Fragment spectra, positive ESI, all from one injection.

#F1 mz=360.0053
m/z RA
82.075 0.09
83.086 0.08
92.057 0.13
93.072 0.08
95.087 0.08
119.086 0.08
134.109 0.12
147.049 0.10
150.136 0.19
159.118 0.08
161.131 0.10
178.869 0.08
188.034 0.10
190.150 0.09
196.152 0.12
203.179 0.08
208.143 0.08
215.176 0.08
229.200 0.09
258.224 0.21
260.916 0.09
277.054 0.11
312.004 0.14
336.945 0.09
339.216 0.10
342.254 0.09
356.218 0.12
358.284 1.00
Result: Small ions: 119.086 C9H11+, 95.087 C7H11+, 83.086 C6H11+. Observed at 5.2 min.

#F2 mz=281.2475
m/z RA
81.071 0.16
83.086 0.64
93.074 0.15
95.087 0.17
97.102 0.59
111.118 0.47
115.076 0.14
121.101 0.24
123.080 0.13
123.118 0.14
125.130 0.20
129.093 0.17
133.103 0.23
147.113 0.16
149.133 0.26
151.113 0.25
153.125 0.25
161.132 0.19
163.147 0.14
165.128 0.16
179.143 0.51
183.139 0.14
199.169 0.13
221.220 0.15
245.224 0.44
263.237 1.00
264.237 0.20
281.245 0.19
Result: Precursor loses H2O to 263.237. Ion C18H33O2+, likely [M+H]+ of C18H32O2; structure open. Likely class: Fatty Acyls. Confidence 0.81. Observed at 5.9 min.

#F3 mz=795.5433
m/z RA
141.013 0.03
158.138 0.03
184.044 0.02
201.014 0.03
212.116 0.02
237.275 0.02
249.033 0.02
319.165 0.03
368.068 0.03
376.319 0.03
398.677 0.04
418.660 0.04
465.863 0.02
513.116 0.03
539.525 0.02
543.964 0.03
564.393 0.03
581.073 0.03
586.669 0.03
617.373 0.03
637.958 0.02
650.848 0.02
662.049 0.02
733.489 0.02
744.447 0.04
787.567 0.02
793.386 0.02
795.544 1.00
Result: Best ion formula, uncertain: C39H80NaO14+. This ion alone may not settle the call. Observed at 5.7 min.

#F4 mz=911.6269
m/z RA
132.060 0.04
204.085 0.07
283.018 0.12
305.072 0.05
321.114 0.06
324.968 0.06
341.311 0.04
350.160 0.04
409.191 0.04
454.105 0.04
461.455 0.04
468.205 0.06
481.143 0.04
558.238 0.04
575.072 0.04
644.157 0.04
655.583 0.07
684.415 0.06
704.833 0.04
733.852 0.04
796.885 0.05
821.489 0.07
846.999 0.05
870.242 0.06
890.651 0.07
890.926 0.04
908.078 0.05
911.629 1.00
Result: The ion is C45H92NaO16+. This ion alone may not settle the call. Observed at 6.2 min.

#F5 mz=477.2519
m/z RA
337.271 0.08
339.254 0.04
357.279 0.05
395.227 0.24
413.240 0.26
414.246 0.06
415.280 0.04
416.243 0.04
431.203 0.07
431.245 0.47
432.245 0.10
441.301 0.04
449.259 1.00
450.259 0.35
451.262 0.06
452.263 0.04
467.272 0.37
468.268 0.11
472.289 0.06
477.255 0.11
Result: Precursor loses CO to 449.259, CH2O2 to 431.245. Observed at 5.2 min.

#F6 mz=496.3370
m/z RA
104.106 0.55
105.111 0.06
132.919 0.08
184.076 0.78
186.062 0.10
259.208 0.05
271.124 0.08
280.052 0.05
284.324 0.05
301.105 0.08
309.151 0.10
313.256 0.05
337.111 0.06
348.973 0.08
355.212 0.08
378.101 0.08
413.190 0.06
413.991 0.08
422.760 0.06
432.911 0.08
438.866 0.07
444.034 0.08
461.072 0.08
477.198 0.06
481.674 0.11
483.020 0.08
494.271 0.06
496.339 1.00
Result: Fragments: 184.076 C12H10NO+, 104.106 C5H14NO+. Best ion formula, uncertain: C24H51NO7P+. Confidence 0.56. Observed at 6.0 min.

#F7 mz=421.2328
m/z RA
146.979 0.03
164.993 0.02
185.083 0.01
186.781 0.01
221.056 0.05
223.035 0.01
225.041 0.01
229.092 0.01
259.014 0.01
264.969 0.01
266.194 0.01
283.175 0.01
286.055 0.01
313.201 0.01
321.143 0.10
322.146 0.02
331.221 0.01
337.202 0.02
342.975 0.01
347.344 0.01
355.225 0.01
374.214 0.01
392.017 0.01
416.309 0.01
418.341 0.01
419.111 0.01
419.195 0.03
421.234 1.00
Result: Assigned ions: 321.143 C12H27NaO6P+, 223.035 C5H13NaO6P+, 164.993 C2H7NaO5P+. Tentatively Tri(butoxyethyl)phosphate, CCCCOCCOP(=O)(OCCOCCCC)OCCOCCCC (C18H39O7P, [M+Na]+). Confidence 0.56. Observed at 6.0 min.
Candidates for C18H39O7P [M+Na]+, with the chance of each: Tri(butoxyethyl)phosphate, CCCCOCCOP(=O)(OCCOCCCC)OCCOCCCC: 0.61; not listed: 0.39

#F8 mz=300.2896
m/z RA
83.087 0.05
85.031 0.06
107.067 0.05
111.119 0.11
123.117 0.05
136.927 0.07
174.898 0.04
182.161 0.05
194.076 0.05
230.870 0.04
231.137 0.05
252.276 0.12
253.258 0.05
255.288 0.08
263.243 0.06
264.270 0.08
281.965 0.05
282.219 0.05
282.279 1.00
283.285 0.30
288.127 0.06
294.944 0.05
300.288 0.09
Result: Precursor loses H2O to 282.279. Ion C18H38NO2+, likely [M+H]+ of C18H37NO2; structure open. Confidence 0.88. Observed at 5.4 min.

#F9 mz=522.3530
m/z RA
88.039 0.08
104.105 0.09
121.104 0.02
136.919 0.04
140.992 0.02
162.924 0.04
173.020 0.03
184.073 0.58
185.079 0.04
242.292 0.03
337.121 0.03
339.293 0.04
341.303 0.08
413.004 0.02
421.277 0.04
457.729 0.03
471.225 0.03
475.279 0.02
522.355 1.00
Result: Best ion formula, uncertain: C26H53NO7P+. Likely class: Glycerophospholipids. Confidence 0.58. Observed at 6.2 min.

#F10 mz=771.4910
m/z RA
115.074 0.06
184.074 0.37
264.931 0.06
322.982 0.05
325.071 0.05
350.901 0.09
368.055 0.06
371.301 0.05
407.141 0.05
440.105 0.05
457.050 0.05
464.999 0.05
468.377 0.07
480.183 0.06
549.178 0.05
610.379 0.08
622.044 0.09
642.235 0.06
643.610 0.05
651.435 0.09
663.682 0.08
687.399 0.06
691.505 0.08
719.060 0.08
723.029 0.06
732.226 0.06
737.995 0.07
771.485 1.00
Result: Tentatively the lipid PS 34:5 (C40H68NO10P, [M+NH4]+). Observed at 6.2 min.

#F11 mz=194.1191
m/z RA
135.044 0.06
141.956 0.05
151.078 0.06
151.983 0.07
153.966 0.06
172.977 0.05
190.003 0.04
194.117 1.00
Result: Best ion formula, uncertain: C11H16NO2+. This scan alone may not settle the call. Observed at 5.7 min.

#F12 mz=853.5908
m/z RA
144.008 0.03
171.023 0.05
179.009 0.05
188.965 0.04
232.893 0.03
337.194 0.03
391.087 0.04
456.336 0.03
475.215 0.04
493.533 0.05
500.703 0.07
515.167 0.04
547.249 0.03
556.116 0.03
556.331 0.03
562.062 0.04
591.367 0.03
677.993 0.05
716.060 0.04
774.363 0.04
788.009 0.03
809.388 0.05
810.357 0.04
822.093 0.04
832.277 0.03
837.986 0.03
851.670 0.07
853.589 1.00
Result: Best ion formula, uncertain: C42H86NaO15+. This ion alone may not settle the call. Observed at 6.0 min.

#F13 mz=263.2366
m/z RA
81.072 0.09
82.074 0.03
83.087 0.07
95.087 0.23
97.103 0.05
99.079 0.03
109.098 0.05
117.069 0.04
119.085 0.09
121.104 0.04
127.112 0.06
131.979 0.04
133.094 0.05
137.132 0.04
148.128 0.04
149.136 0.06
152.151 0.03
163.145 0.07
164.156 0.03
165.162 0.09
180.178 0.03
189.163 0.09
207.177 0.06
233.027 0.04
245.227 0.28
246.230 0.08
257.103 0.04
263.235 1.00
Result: Precursor loses H2O to 245.227. Tentatively the lipid FA 18:2 (C18H32O2, [M+H-H2O]+). Observed at 5.9 min.

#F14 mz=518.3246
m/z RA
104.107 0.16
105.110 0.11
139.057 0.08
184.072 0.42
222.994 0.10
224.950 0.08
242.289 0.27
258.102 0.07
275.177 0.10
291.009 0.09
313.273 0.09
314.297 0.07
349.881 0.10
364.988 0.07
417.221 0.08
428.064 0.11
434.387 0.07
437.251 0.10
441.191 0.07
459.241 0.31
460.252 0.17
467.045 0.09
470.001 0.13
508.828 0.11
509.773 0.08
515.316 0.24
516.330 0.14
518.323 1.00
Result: The ion is C24H50NNaO7P+. This scan alone may not settle the call. Observed at 6.1 min.

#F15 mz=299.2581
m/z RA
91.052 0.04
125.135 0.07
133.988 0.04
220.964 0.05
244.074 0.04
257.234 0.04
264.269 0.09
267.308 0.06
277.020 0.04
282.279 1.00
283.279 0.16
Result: Best ion formula, uncertain: C18H35O3+. Some main peaks are unassigned, so the spectrum may be mixed. Observed at 5.5 min.

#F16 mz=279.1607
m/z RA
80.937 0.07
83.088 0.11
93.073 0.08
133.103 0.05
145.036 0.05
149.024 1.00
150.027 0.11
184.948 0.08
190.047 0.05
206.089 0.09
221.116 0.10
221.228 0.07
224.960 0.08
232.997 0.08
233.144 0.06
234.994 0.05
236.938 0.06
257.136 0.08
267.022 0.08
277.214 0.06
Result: Ion C16H23O4+, likely [M+H]+ of C16H22O4; structure open. Likely class: Benzene and substituted derivatives. Confidence 0.88. Observed at 6.1 min.

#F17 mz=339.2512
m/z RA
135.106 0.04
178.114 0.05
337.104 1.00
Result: Best ion formula, uncertain: C18H36NaO4+. This scan alone may not settle the call. Some main peaks are unassigned, so the spectrum may be mixed. Observed at 5.5 min.

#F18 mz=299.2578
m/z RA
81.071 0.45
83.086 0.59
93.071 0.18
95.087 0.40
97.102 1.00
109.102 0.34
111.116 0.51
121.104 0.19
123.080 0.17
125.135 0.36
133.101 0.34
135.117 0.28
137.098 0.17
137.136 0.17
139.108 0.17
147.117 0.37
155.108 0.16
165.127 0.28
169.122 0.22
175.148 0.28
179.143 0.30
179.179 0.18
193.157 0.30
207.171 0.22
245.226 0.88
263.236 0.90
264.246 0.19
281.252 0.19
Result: Precursor loses 2 H2O to 263.236, 3 H2O to 245.226. The ion is C18H35O3+. Confidence 1.00. Observed at 5.9 min.

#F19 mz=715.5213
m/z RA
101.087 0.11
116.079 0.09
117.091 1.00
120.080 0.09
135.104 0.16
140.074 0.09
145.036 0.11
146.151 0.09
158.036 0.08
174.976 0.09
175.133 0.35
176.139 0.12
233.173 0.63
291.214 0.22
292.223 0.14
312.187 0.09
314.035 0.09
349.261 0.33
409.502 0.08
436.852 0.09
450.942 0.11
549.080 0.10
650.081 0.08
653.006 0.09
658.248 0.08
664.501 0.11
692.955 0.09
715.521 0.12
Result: [M+H]+ of C36H74O13, probably PPG (12), CC(O)COC(C)COC(C)COC(C)COC(C)COC(C)COC(C)COC(C)COC(C)COC(C)COC(C)COC(C)CO. Confidence 0.85. Observed at 5.4 min.
Candidates for C36H74O13 [M+H]+, with the chance of each: PPG (12), CC(O)COC(C)COC(C)COC(C)COC(C)COC(C)COC(C)COC(C)COC(C)COC(C)COC(C)COC(C)CO: 0.85; not listed: 0.15

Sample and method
Source: Homo sapiens
Acquired on: impact
Method: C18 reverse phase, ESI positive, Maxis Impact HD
Material: feces
Extract: ethanol-water (9:1)
Time: day 6
Clinical group: healthy
Dataset: Malawi Legume Study
Accession: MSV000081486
